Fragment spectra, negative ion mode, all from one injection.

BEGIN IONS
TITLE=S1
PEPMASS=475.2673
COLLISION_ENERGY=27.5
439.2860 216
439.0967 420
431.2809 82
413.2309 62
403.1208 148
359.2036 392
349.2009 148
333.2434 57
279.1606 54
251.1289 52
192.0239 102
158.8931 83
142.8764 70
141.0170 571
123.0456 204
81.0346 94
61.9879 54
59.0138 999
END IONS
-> Small ions: 123.0456 C7H7O2-, 81.0346 C5H5O-, 59.0138 C2H3O2-. Formula: undetermined. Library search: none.

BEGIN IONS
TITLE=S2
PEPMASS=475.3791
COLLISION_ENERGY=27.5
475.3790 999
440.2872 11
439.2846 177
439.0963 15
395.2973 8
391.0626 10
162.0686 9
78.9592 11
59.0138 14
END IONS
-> Ion formula probably C30H51O4-.

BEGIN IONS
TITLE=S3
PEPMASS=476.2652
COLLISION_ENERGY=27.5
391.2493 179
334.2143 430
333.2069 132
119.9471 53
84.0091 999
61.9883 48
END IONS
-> Ion formula probably C26H38NO7-.
Assigned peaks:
  391.2493 C23H35O5- (C3H3NO2 lost)
  334.2143 C20H30O4-•
  333.2069 C20H29O4- (C6H9NO3 lost)
  84.0091 C3H2NO2-

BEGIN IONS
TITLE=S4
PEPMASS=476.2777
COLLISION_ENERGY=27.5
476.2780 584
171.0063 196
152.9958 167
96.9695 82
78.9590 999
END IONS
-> Likely GP-NAE 18:2, CCCCCC=CCC=CCCCCCCCC(=O)NCCOP(=O)(O)OCC(O)CO or a close isomer (C23H44NO7P, [M-H]-).
Structure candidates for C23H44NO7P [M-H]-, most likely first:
  GP-NAE 18:2, CCCCCC=CCC=CCCCCCCCC(=O)NCCOP(=O)(O)OCC(O)CO (78%)
  not listed (22%)
Assigned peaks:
  476.2780 C23H43NO7P- precursor
  171.0063 C3H8O6P-
  152.9958 C3H6O5P-
  96.9695 H2O4P-
  78.9590 O3P-

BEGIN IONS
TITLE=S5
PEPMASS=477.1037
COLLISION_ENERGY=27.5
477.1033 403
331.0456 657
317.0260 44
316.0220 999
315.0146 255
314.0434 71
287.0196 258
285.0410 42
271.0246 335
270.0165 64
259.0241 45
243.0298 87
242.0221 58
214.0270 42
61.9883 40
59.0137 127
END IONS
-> Tentatively 3'-O-methyltricetin 3-O-rhamnopyranoside, COc1cc(-c2oc3cc(O)cc(O)c3c(=O)c2OC2OC(C)C(O)C(O)C2O)cc(O)c1O or a related isomer (C22H22O12, [M-H]-). Likely class: Flavonoids.
Assigned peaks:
  477.1033 C22H21O12- precursor
  331.0456 C16H11O8- (C6H10O4 lost)
  316.0220 C15H8O8-•
  285.0410 C15H9O6- (C7H12O6 lost)
  259.0241 C13H7O6-
  243.0298 C13H7O5-
  59.0137 C2H3O2-

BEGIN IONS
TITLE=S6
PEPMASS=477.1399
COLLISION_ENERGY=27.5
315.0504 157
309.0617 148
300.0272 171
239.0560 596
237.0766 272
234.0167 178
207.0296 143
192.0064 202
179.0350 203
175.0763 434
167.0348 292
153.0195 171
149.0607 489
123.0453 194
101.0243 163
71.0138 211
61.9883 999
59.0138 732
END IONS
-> Ion formula probably C23H25O11-.
Assigned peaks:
  315.0504 C16H11O7- (C7H14O4 lost)
  309.0617 C14H13O8- (C9H12O3 lost)
  300.0272 C15H8O7-•
  239.0560 C11H11O6-
  237.0766 C12H13O5-
  234.0167 C11H6O6-•
  207.0296 C10H7O5-
  179.0350 C9H7O4-
  175.0763 C11H11O2-
  167.0348 C8H7O4-
  153.0195 C7H5O4-
  149.0607 C9H9O2-
  123.0453 C7H7O2-
  101.0243 C4H5O3-
  71.0138 C3H3O2-
  59.0138 C2H3O2-

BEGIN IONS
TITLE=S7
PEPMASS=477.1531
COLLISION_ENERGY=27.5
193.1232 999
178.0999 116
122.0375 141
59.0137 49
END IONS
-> Ranked ion formulas (unconfirmed): C22H25N2O10-, score 0.08. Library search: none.

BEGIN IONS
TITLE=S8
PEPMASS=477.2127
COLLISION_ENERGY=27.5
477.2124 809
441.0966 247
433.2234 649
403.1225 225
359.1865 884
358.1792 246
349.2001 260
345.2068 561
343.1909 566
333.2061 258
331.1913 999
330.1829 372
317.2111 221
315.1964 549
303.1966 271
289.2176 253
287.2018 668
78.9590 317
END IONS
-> Ion formula probably C25H33O9-.
Assigned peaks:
  477.2124 C25H33O9- precursor
  433.2234 C24H33O7- (CO2 lost)
  359.1865 C21H27O5- (C4H6O4 lost)
  358.1792 C21H26O5-•
  345.2068 C21H29O4- (C4H4O5 lost)
  343.1909 C21H27O4- (C4H6O5 lost)
  331.1913 C20H27O4- (C5H6O5 lost)
  330.1829 C20H26O4-•
  315.1964 C20H27O3- (C5H6O6 lost)
  303.1966 C19H27O3- (C6H6O6 lost)
  289.2176 C19H29O2- (C6H4O7 lost)
  287.2018 C19H27O2- (C6H6O7 lost)

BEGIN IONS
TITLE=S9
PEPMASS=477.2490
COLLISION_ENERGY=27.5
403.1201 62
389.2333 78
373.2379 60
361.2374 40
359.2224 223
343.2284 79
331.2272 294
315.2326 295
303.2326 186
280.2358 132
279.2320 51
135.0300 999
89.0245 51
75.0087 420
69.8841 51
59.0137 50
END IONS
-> Ion formula probably C26H37O8-.
Assigned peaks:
  389.2333 C23H33O5- (C3H4O3 lost)
  373.2379 C23H33O4- (C3H4O4 lost)
  361.2374 C22H33O4- (C4H4O4 lost)
  359.2224 C22H31O4- (C4H6O4 lost)
  343.2284 C22H31O3- (C4H6O5 lost)
  331.2272 C21H31O3- (C5H6O5 lost)
  315.2326 C21H31O2- (C5H6O6 lost)
  303.2326 C20H31O2- (C6H6O6 lost)
  135.0300 C4H7O5-
  89.0245 C3H5O3-
  75.0087 C2H3O3-
  59.0137 C2H3O2-

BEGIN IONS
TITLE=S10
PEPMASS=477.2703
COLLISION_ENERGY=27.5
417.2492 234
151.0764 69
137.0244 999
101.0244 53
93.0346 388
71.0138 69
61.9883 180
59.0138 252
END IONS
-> Mass differences fit C2H4O2 to 417.2492. Small ions: 101.0244 C4H5O3-, 93.0346 C6H5O-, 71.0138 C3H3O2-, 59.0138 C2H3O2-. Formula: undetermined. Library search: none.

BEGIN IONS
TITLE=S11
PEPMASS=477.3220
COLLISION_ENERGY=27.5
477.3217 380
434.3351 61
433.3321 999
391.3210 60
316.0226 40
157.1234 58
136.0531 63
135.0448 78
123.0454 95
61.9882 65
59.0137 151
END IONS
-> Likely formula C28H46O6 ([M-H]-, ion C28H45O6-).
Assigned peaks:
  477.3217 C28H45O6- precursor
  433.3321 C27H45O4- (CO2 lost)
  391.3210 C25H43O3- (C3H2O3 lost)
  157.1234 C9H17O2-
  135.0448 C8H7O2-
  123.0454 C7H7O2-
  59.0137 C2H3O2-

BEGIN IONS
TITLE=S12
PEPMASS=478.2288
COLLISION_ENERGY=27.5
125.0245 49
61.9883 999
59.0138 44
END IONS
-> Ranked ion formulas (unconfirmed): C21H36NO11-, score 0.87. If C21H36NO11-: peaks explained: 125.0245 C6H5O3-, 59.0138 C2H3O2-. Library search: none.

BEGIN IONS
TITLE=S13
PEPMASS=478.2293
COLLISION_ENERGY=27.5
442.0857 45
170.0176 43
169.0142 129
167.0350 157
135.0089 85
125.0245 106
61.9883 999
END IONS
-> Ion formula probably C21H36NO11-.
Assigned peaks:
  169.0142 C7H5O5-
  167.0350 C8H7O4-
  125.0245 C6H5O3-

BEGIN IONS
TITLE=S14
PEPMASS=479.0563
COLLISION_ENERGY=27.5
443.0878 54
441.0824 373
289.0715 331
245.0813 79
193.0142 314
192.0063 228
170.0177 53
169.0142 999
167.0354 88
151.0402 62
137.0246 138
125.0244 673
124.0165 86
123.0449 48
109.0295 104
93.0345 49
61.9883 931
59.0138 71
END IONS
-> Small ions: 125.0244 C6H5O3-, 109.0295 C6H5O2-, 59.0138 C2H3O2-. Ranked ion formulas (unconfirmed): C23H15N2O8S-, score 0.10. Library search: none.

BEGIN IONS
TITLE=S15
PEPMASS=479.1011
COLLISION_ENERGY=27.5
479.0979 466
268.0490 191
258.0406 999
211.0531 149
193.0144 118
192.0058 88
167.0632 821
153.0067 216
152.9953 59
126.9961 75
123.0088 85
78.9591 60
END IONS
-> Ranked ion formulas (unconfirmed): C16H24N4O9PS-, score 0.13. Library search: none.

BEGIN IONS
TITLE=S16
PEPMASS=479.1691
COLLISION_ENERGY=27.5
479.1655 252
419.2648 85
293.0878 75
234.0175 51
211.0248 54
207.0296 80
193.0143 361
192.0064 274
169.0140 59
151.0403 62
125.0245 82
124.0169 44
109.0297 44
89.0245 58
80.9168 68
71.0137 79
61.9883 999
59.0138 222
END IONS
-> Small ions: 125.0245 C6H5O3-, 89.0245 C3H5O3-, 71.0137 C3H3O2-, 59.0138 C2H3O2-. Formula: undetermined. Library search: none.

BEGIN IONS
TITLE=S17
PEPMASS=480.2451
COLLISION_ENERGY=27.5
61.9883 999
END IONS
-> Ranked ion formulas (unconfirmed): C21H38NO11-, score 0.86. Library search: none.

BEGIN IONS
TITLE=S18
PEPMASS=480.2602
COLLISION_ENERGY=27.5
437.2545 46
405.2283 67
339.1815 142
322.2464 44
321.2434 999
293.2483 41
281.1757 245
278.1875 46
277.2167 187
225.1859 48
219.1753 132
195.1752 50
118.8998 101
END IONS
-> Ranked ion formulas (unconfirmed): C25H38NO8-, score 0.87. The first would be C25H39NO8 as [M-H]-. If C25H38NO8-: main product ions: 437.2545 C24H37O7-, 405.2283 C23H33O6-, 339.1815 C18H27O6-, 321.2434 C20H33O3-, 293.2483 C19H33O2-, 281.1757 C16H25O4-, 277.2167 C18H29O2-, 225.1859 C14H25O2-, 219.1753 C15H23O-, 195.1752 C13H23O-. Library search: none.

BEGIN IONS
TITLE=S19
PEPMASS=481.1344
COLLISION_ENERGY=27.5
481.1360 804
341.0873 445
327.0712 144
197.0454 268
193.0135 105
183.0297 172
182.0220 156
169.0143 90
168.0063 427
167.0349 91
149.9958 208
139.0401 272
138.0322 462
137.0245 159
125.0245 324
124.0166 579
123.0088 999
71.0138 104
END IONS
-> Tentatively 4-Hydroxy-2-methoxyphenol 1-O-(6-O-syringoyl)glucoside, COc1cc(O)ccc1OC1OC(COC(=O)c2cc(OC)c(O)c(OC)c2)C(O)C(O)C1O or a related isomer (C22H26O12, [M-H]-). Likely class: Tannins.
Assigned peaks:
  481.1360 C22H25O12- precursor
  341.0873 C15H17O9- (C7H8O3 lost)
  197.0454 C9H9O5-
  193.0135 C9H5O5-
  183.0297 C8H7O5-
  182.0220 C8H6O5-•
  169.0143 C7H5O5-
  168.0063 C7H4O5-•
  167.0349 C8H7O4-
  139.0401 C7H7O3-
  138.0322 C7H6O3-•
  137.0245 C7H5O3-
  125.0245 C6H5O3-
  124.0166 C6H4O3-•
  71.0138 C3H3O2-

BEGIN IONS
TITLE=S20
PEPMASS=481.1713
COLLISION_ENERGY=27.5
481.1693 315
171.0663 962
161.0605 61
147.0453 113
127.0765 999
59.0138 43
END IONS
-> Tentatively CC(C)CC(CC(=O)O)(OC1OC(COC(=O)C=Cc2ccccc2)C(O)C(O)C1O)C(=O)O or a related isomer (C23H30O11, [M-H]-). Likely class: Fatty Acyls.
Structure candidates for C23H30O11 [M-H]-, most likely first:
  CC(C)CC(CC(=O)O)(OC1OC(COC(=O)C=Cc2ccccc2)C(O)C(O)C1O)C(=O)O (41%)
  CC(C)CC(CC(=O)O)(OC1OC(CO)C(OC(=O)C=Cc2ccccc2)C(O)C1O)C(=O)O (17%)
  CC(C)CC(CC(=O)O)(OC1OC(CO)C(O)C(OC(=O)C=Cc2ccccc2)C1O)C(=O)O (14%)
  not listed (28%)
Assigned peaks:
  481.1693 C23H29O11- precursor
  171.0663 C8H11O4-
  161.0605 C10H9O2-
  147.0453 C9H7O2-
  127.0765 C7H11O2-
  59.0138 C2H3O2-

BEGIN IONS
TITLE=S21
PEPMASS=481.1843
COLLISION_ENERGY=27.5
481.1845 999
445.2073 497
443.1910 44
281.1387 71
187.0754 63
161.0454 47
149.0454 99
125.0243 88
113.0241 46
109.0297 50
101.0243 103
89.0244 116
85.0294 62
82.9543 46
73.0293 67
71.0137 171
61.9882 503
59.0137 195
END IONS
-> Ion formula probably C21H34ClO10-.
Assigned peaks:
  481.1845 C21H34ClO10- precursor
  445.2073 C21H33O10- (HCl lost)
  281.1387 C15H21O5-
  161.0454 C6H9O5-
  149.0454 C5H9O5-
  125.0243 C6H5O3-
  113.0241 C5H5O3-
  109.0297 C6H5O2-
  101.0243 C4H5O3-
  89.0244 C3H5O3-
  85.0294 C4H5O2-
  82.9543 ClO3-
  73.0293 C3H5O2-
  71.0137 C3H3O2-
  59.0137 C2H3O2-

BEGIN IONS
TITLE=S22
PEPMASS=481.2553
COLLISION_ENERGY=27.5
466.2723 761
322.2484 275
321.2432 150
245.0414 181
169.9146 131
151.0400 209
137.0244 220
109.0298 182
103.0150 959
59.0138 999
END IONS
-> Small ions: 109.0298 C6H5O2-, 59.0138 C2H3O2-. Formula: undetermined. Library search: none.

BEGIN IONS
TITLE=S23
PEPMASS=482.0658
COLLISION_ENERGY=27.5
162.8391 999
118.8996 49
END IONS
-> Reads as inorganic or metal-containing ion.

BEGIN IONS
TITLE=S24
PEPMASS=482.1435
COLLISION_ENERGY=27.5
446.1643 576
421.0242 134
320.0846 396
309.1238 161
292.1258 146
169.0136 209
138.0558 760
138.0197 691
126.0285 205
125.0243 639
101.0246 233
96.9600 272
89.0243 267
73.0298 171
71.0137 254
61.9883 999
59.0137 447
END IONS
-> Small ions: 138.0558 C7H8NO2-, 125.0243 C6H5O3-, 101.0246 C4H5O3-, 89.0243 C3H5O3-, 73.0298 C3H5O2-, 71.0137 C3H3O2-, 59.0137 C2H3O2-. Formula: undetermined. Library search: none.

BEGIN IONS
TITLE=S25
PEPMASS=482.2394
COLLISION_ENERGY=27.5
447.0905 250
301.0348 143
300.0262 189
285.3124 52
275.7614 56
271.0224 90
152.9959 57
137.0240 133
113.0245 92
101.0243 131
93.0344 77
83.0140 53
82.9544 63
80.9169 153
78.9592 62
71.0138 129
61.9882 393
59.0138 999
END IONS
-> Ion formula probably C24H36NO9-.
Assigned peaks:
  137.0240 C7H5O3-
  113.0245 C5H5O3-
  101.0243 C4H5O3-
  93.0344 C6H5O-
  83.0140 C4H3O2-
  71.0138 C3H3O2-
  59.0138 C2H3O2-

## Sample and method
Organism listed for the study: Ardisia japonica
Mass spectrometer: Q Exactive
Study: Reference metabolome of Ardisia japonica, several tissues, redundant spectra removed
